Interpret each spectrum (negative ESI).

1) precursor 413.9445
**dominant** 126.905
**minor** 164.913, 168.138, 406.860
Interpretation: Reads as inorganic or metal-containing ion. tR 56.7 min. Energy setting: 37.

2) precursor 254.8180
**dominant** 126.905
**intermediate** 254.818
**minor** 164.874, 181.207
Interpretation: Reads as inorganic or metal-containing ion. tR 57.2 min. Energy setting: 37.

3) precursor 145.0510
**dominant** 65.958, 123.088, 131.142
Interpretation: Composition C6H9O4-; not identified further. Much of the strong signal is not assigned to this ion. tR 56.8 min. Energy setting: 37.

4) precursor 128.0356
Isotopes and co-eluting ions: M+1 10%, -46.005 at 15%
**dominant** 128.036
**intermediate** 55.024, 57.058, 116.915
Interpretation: Best ion formula, uncertain: C5H6NO3-. tR 57.2 min. Energy setting: 37.

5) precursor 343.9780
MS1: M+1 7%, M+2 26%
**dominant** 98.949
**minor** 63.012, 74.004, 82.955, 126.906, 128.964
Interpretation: Reads as inorganic or metal-containing ion. This scan alone may not settle the call. tR 56.8 min. Energy setting: 37.

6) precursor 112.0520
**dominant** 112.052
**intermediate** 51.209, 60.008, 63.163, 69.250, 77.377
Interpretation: Best ion formula, uncertain: C4H6N3O-. This scan alone may not settle the call. tR 56.8 min. Energy setting: 37.

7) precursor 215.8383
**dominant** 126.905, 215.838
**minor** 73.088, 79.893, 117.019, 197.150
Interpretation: Reads as inorganic or metal-containing ion. tR 56.6 min. Energy setting: 37.

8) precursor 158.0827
**dominant** 72.046 [C3H6NO- (loss of C4H6O2)], 116.072 [C5H10NO2- (loss of C2H2O)]
**intermediate** 67.549, 124.133, 145.264
Interpretation: Likely formula C7H13NO3 ([M-H]-, ion C7H12NO3-). tR 56.6 min. Energy setting: 37.
Candidates for C7H13NO3 [M-H]-, with the chance of each: 3-[acetyl(methyl)amino]-2-methylpropanoic acid, CC(=O)N(C)CC(C)C(=O)O: 10%; not listed: 90%

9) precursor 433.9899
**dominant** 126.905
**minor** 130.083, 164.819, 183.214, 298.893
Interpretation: Reads as inorganic or metal-containing ion. tR 56.6 min. Energy setting: 37.

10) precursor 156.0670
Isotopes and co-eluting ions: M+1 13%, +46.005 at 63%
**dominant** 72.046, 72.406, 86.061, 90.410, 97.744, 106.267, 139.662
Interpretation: Composition C7H10NO3-; not identified further. This ion alone may not settle the call. Much of the strong signal is not assigned to this ion. tR 57.0 min. Energy setting: 37.

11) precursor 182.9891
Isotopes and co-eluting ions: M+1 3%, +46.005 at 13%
**dominant** 68.996 [CF3-], 112.986 [C2F3O2- (loss of CHF3)]
**minor** 57.508, 72.525, 93.205, 115.811, 152.837
Interpretation: Composition C3HF6O2-; not identified further. tR 57.1 min. Energy setting: 37.

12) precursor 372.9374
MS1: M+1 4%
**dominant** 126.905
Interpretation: Reads as inorganic or metal-containing ion. tR 57.1 min. Energy setting: 37.

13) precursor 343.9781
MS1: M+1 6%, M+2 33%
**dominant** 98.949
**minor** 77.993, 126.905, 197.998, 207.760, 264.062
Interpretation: Reads as inorganic or metal-containing ion. tR 57.2 min. Energy setting: 37.

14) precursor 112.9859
**dominant** 68.996 [CF3- (loss of CO2)]
**intermediate** 71.877, 71.880
**minor** 67.077, 80.048
Interpretation: Tentatively Trifluoroacetic acid, O=C(O)C(F)(F)F (C2HF3O2, [M-H]-). Class: Carboxylic acids and derivatives. tR 56.6 min. Energy setting: 37.
Candidates for C2HF3O2 [M-H]-, with the chance of each: Trifluoroacetic acid, O=C(O)C(F)(F)F: 51%; 2,2-difluoro-2-hydroxyacetyl fluoride, O=C(F)C(O)(F)F: 10%; 3,3,4-trifluorodioxetane, FC1OOC1(F)F: 5%; not listed: 34%

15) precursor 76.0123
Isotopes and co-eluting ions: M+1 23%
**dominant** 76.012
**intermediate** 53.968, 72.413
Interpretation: Composition C2H3O3-; not identified further. The selected precursor is its M+1 isotope peak. tR 56.7 min. Energy setting: 37.

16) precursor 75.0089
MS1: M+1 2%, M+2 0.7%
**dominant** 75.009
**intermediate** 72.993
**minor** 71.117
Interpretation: Composition C2H3O3-; not identified further. This scan alone may not settle the call. tR 56.6 min. Energy setting: 37.

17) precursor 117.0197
**dominant** 73.030 [C3H5O2- (loss of CO2)]
**intermediate** 62.477, 64.746, 65.311, 72.416
Interpretation: Composition C4H5O4-; not identified further. This scan alone may not settle the call. The spectrum may be mixed. tR 57.2 min. Energy setting: 37.

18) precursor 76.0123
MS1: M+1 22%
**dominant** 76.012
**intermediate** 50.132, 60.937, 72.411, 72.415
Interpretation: Composition C2H3O3-; not identified further. The selected precursor is its M+1 isotope peak. tR 57.1 min. Energy setting: 37.

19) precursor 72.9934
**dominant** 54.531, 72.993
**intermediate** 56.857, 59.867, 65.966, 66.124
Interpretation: Best ion formula, uncertain: C2HO3-. May be an in-source fragment. Much of the strong signal is not assigned to this ion. tR 57.1 min. Energy setting: 37.

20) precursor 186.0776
**dominant** 74.025 [C2H4NO2-], 126.905
**intermediate** 109.066 [C7H9O- (loss of CH3NO3)], 125.098
Interpretation: Best ion formula, uncertain: C8H12NO4-. tR 56.8 min. Energy setting: 37.

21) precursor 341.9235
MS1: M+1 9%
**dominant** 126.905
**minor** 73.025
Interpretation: Reads as inorganic or metal-containing ion. tR 57.2 min. Energy setting: 37.

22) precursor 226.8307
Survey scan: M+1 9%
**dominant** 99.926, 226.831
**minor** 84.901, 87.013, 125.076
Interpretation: Reads as inorganic or metal-containing ion. tR 56.6 min. Energy setting: 37.

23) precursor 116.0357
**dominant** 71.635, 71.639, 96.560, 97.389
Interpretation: Best ion formula, uncertain: C4H6NO3-. This scan alone may not settle the call. Much of the strong signal is not assigned to this ion. tR 57.2 min. Energy setting: 37.

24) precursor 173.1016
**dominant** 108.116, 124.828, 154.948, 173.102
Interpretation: Best ion formula, uncertain: C8H14NO3-. The selected precursor is its M+1 isotope peak. tR 56.8 min. Energy setting: 37.

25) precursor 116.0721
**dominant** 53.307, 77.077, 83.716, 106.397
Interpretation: Composition C5H10NO2-; not identified further. This scan alone may not settle the call. Much of the strong signal is not assigned to this ion. The spectrum may be mixed. tR 56.6 min. Energy setting: 37.

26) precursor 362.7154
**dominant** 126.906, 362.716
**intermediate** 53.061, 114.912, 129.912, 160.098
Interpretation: Reads as inorganic or metal-containing ion. tR 56.9 min. Energy setting: 37.

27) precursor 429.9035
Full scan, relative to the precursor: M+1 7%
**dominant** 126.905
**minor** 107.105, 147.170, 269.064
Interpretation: Reads as inorganic or metal-containing ion. tR 57.1 min. Energy setting: 37.

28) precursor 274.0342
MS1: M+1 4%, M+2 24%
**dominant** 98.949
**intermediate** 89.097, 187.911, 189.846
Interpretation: Reads as inorganic or metal-containing ion. tR 57.1 min. Energy setting: 37.

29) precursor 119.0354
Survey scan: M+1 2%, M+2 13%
**dominant** 72.993 [C2HO3- (loss of C2H6O)], 75.009 [C2H3O3- (loss of C2H4O)], 119.036 [C4H7O4- precursor]
**intermediate** 54.357, 54.743, 63.747, 72.314, 72.318, 94.191, 94.818
Interpretation: Composition C4H7O4-; not identified further. tR 57.2 min. Energy setting: 37.

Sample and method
Organism or sample type: Mus musculus
Acquired on: Thermo Q Exactive Plus Orbitrap
Study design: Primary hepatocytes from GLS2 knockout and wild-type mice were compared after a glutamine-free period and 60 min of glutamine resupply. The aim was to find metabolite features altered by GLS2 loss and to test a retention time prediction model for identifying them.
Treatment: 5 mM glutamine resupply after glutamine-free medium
Material: primary hepatocytes
Genotype: wild type
Time: 60 min after glutamine
Run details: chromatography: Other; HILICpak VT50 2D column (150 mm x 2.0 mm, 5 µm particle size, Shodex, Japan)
Study: GLS2KO vs WT mouse hepatocytes
